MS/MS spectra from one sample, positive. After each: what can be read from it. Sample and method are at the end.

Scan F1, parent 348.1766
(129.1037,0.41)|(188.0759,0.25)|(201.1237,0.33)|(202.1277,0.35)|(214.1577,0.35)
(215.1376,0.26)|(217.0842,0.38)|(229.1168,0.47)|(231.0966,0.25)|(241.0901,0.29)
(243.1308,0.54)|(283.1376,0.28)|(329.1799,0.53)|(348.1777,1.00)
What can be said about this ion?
Best ion formula, uncertain: C14H26N3O7+. This spectrum alone may not be enough to confirm it. RT = 1.3 min.
Structure candidates for C14H25N3O7 [M+H]+, most likely first: Thr-Glu-Val, CC(C)C(NC(=O)C(CCC(=O)O)NC(=O)C(N)C(C)O)C(=O)O (21%); something else (79%)

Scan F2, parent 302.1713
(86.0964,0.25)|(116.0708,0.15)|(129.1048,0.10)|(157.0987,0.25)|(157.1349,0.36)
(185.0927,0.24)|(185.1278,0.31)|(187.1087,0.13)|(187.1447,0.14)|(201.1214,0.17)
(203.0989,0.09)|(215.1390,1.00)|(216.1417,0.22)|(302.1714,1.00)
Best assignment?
Likely formula C13H23N3O5 ([M+H]+, ion C13H24N3O5+). RT = 1.6 min

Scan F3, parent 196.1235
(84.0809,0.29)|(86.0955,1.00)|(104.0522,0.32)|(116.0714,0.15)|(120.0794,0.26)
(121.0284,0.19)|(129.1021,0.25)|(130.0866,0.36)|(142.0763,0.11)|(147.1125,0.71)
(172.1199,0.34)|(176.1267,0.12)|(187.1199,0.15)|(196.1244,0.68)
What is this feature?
No confident formula. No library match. RT = 1.7 min

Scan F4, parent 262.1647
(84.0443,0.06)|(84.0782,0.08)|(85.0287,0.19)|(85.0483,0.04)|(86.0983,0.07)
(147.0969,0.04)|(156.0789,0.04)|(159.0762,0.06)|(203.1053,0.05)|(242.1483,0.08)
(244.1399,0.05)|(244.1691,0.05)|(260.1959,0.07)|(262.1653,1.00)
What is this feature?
Fragments with one fitting formula: 85.0287 C4H5O2+. No confident formula. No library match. RT = 1.3 min

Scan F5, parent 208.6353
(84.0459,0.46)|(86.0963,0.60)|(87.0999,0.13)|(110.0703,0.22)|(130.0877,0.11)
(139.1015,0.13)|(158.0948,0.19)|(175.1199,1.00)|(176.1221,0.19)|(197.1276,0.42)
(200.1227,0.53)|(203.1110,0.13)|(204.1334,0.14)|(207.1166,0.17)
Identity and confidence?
No confident formula. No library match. RT = 1.3 min

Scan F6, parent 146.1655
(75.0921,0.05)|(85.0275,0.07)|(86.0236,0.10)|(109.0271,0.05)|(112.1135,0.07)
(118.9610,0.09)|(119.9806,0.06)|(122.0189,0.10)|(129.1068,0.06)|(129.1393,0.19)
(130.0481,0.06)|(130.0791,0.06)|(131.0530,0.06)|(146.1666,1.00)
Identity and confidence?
Precursor loses NH3 to 129.1393. Likely formula C7H19N3 ([M+H]+, ion C7H20N3+). RT = 1.4 min

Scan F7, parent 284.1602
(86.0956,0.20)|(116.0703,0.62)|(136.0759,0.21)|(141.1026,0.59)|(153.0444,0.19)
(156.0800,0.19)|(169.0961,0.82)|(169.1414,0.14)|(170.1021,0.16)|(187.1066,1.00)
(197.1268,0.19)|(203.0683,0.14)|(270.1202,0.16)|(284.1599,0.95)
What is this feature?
Likely formula C13H21N3O4 ([M+H]+, ion C13H22N3O4+). This scan alone may not settle the call. RT = 1.4 min

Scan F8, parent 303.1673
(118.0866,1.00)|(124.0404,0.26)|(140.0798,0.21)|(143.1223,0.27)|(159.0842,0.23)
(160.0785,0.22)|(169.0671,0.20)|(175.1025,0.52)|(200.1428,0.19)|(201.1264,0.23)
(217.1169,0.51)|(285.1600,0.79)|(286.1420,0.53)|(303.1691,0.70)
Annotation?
Precursor loses NH3 to 286.1420. Fragments with one fitting formula: 118.0866 C5H12NO2+. No confident formula. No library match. RT = 1.3 min

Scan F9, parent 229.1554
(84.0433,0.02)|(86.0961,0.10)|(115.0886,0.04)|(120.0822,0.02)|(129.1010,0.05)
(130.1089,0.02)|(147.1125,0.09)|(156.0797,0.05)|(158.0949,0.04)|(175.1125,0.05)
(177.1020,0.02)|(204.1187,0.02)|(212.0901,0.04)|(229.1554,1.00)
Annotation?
Likely formula C11H20N2O3 ([M+H]+, ion C11H21N2O3+). Likely class: Carboxylic acids and derivatives. This scan alone may not settle the call. RT = 1.7 min

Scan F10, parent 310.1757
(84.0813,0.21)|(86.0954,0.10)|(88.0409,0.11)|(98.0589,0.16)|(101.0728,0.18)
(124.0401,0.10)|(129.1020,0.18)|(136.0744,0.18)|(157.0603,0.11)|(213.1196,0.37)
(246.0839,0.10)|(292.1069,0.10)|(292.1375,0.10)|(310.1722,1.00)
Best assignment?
Ion formula C15H24N3O4+; adduct and structure open. This scan alone may not settle the call. RT = 1.5 min

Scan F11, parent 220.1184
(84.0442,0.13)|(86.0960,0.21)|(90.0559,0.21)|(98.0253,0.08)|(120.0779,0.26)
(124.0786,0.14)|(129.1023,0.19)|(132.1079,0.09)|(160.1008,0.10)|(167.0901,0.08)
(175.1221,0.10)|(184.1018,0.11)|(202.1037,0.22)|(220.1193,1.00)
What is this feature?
Best ion formula, uncertain: C9H18NO5+. RT = 1.7 min.
Structure candidates for C9H17NO5 [M+H]+, most likely first: pantothenic acid, CC(C)(CO)C(O)C(=O)NCCC(=O)O (35%); Hyacinthacine c4, CC1C(O)C(O)C2C(O)C(O)C(CO)N12 (4%); Hyacinthacine c2, OCC1CC(O)C2C(O)C(O)C(CO)N12 (3%); something else (58%)

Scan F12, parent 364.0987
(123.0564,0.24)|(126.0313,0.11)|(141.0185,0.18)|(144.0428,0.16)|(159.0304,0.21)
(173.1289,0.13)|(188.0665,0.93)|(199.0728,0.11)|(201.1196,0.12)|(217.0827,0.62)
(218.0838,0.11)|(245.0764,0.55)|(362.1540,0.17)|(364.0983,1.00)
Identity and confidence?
Precursor loses C6H8O6 to 188.0665. Best ion formula, uncertain: C12H18N3O10+. This scan alone may not settle the call. RT = 1.4 min.
Structure candidates for C12H17N3O10 [M+H]+, most likely first: O=C(O)C1OC(OCCn2c([N+](=O)[O-])cnc2CO)C(O)C(O)C1O (24%); O=C(O)C1OC(OCc2ncc([N+](=O)[O-])n2CCO)C(O)C(O)C1O (in silico) (4%); something else (72%)

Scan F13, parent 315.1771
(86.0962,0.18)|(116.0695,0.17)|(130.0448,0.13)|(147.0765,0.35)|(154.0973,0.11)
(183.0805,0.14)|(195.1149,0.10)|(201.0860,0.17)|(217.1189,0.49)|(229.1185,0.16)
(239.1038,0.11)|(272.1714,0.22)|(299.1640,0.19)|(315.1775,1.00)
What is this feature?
Precursor loses HNCO to 272.1714. Fragments with one fitting formula: 116.0695 C5H10NO2+, 86.0962 C5H12N+. Possible markers: 86.0962 (leucine or isoleucine immonium). No confident formula. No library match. RT = 1.3 min

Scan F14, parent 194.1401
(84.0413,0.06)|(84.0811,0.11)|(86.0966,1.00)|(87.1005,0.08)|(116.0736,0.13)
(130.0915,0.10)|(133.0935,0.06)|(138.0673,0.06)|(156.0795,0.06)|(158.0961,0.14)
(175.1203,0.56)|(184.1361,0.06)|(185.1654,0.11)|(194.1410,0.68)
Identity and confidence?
Fragments with one fitting formula: 86.0966 C5H12N+. Possible markers: 86.0966 (leucine or isoleucine immonium). No confident formula. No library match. RT = 1.6 min

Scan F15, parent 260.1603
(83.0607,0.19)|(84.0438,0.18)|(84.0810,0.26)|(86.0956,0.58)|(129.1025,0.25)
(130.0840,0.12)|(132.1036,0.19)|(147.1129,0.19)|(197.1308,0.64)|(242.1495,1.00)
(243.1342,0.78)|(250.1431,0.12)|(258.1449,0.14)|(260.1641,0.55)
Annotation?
Precursor loses NH3 to 243.1342, H2O to 242.1495. Fragments with one fitting formula: 86.0956 C5H12N+, 84.0810 C5H10N+, 83.0607 C4H7N2+. Possible markers: 86.0956 (leucine or isoleucine immonium), 84.0810 (lysine or pipecolate immonium). No confident formula. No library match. RT = 1.4 min

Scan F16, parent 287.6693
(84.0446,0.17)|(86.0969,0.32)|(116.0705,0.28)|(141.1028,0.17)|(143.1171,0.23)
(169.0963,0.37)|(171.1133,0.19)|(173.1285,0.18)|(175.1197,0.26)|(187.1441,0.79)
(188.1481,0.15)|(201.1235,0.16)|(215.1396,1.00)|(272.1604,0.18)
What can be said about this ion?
Fragments with one fitting formula: 86.0969 C5H12N+. Possible markers: 86.0969 (leucine or isoleucine immonium). No confident formula. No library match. RT = 1.7 min

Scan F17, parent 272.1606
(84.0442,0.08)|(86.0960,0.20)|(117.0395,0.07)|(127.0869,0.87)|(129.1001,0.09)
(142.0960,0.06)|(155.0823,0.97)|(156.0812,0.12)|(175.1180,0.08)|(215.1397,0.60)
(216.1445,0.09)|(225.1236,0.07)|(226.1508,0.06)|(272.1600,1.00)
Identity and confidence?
[M+H]+ of C12H21N3O4; probably Gly-Pro-Val, CC(C)C(NC(=O)C1CCCN1C(=O)CN)C(=O)O or a near isomer. Likely class: Polypeptides. RT = 1.6 min.
Structure candidates for C12H21N3O4 [M+H]+, most likely first: Gly-Pro-Val, CC(C)C(NC(=O)C1CCCN1C(=O)CN)C(=O)O (70%); something else (30%)

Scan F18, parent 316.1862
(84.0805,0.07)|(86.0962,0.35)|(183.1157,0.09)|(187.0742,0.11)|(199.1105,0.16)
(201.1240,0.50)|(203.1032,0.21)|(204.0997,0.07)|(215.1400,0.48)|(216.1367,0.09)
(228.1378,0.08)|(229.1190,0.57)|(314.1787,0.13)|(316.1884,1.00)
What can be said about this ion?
Likely formula C14H25N3O5 ([M+H]+, ion C14H26N3O5+). This scan alone may not settle the call. RT = 1.7 min.
Structure candidates for C14H25N3O5 [M+H]+, most likely first: Ser-Leu-Pro, CC(C)CC(NC(=O)C(N)CO)C(=O)N1CCCC1C(=O)O (4%); Ser-Ile-Pro, CCC(C)C(NC(=O)C(N)CO)C(=O)N1CCCC1C(=O)O (4%); Leu-Ser-Pro, CC(C)CC(N)C(=O)NC(CO)C(=O)N1CCCC1C(=O)O (3%); something else (89%)

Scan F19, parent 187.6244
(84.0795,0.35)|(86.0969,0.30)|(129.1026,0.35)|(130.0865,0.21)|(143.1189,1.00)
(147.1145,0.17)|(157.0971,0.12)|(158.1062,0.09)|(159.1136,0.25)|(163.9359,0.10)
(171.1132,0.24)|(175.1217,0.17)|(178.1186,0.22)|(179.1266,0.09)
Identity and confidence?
No confident formula. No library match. RT = 1.3 min

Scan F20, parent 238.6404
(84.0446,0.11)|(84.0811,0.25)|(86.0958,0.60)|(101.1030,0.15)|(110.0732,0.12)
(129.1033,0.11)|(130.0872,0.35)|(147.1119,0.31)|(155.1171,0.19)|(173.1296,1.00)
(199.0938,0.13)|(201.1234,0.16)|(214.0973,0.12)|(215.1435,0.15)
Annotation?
No confident formula. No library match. RT = 1.4 min

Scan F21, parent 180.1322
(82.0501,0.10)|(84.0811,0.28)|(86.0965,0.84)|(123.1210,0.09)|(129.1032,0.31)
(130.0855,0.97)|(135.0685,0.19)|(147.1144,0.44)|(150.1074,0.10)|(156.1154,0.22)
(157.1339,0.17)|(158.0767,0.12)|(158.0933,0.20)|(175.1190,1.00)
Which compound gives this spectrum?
No confident formula. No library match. RT = 1.5 min

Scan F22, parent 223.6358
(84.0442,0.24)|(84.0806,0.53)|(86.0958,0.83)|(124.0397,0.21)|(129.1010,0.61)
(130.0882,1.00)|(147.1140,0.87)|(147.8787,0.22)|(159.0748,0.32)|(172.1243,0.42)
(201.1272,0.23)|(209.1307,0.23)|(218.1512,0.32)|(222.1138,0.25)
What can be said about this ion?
No confident formula. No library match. RT = 1.5 min

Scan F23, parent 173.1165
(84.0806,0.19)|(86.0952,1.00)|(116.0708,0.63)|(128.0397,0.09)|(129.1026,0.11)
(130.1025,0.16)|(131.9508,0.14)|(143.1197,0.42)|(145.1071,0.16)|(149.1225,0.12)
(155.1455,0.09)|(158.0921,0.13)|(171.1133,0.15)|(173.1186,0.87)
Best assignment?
Fragments with one fitting formula: 116.0708 C5H10NO2+. No confident formula. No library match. RT = 1.5 min

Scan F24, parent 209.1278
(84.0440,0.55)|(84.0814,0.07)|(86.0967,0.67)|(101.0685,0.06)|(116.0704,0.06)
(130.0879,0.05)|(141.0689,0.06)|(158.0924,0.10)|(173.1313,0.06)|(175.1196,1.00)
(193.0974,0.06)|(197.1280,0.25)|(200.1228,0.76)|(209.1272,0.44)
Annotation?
Best ion formula, uncertain: C11H17N2O2+. This spectrum alone may not be enough to confirm it. RT = 1.4 min

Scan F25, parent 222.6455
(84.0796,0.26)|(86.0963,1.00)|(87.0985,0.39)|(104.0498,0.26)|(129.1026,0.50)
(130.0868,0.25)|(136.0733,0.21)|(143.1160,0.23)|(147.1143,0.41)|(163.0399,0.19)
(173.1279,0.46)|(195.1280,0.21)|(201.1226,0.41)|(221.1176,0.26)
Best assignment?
No confident formula. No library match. RT = 1.6 min

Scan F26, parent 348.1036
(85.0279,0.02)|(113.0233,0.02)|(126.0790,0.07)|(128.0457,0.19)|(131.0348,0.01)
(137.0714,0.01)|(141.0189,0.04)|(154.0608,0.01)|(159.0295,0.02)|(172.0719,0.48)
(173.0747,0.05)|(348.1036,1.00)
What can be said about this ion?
Precursor loses C6H8O6 to 172.0719. [M+H]+ of C12H17N3O9; a weak lead is Cc1ncc([N+](=O)[O-])n1CCOC1OC(C(=O)O)C(O)C(O)C1O or something close to it. Likely class: Organooxygen compounds. RT = 1.6 min.
Structure candidates for C12H17N3O9 [M+H]+, most likely first: Cc1ncc([N+](=O)[O-])n1CCOC1OC(C(=O)O)C(O)C(O)C1O (53%); something else (47%)

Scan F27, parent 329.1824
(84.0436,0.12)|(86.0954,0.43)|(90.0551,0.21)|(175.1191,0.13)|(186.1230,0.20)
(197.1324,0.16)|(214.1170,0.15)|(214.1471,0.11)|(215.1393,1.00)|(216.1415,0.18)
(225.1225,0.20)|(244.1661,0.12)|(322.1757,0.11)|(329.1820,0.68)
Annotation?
Best ion formula, uncertain: C14H25N4O5+. RT = 1.7 min.
Structure candidates, most likely first: Asn-Ile-Thr, CCC(C)C(NC(=O)C(N)CC(N)=O)C(=O)NC(C(=O)O)C(C)O as [M+H-H2O]+ (11%); C=C(NC(=O)C(NC(=O)C(N)CCC(=O)O)C(C)CC)C(N)=O as [M+H]+ (in silico) (4%); C=C(NC(=O)C(CCC(=O)O)NC(=O)C(N)CC(C)C)C(N)=O as [M+H]+ (in silico) (4%); something else (81%)

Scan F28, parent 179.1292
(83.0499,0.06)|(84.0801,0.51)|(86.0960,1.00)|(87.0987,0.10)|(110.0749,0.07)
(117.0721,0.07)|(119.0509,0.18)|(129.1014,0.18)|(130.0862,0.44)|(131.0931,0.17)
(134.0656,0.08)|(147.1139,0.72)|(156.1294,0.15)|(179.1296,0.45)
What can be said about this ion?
Fragments with one fitting formula: 86.0960 C5H12N+, 84.0801 C5H10N+. Possible markers: 86.0960 (leucine or isoleucine immonium), 84.0801 (lysine or pipecolate immonium). No confident formula. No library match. RT = 1.6 min

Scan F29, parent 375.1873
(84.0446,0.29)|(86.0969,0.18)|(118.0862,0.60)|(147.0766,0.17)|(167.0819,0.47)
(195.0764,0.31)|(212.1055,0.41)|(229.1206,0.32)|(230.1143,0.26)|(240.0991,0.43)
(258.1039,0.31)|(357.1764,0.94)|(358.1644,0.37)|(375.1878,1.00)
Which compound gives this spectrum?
Precursor loses H2O to 357.1764. [M+H]+ of C15H26N4O7; a weak lead is Gln-Glu-Val, CC(C)C(NC(=O)C(CCC(=O)O)NC(=O)C(N)CCC(N)=O)C(=O)O or something close to it. RT = 1.5 min.
Structure candidates for C15H26N4O7 [M+H]+, most likely first: Gln-Glu-Val, CC(C)C(NC(=O)C(CCC(=O)O)NC(=O)C(N)CCC(N)=O)C(=O)O (35%); Glu-Gln-Val, CC(C)C(NC(=O)C(CCC(N)=O)NC(=O)C(N)CCC(=O)O)C(=O)O (9%); something else (56%)

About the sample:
Sample origin: Mus musculus
Acquired on: maXis
Run details: treatment: high-fat diet; time: 11 months; method: reverse phase C18, ESI positive, maXis Impact HD; extract: ethanol-water (9:1); strain: C57Bl/6; genotype: Iga knockout; health: NASH, obesity, HCC, no IgA, ABX; antibiotics: ampicillin, vancomycin, neomycin, metronidazole; material: feces
Data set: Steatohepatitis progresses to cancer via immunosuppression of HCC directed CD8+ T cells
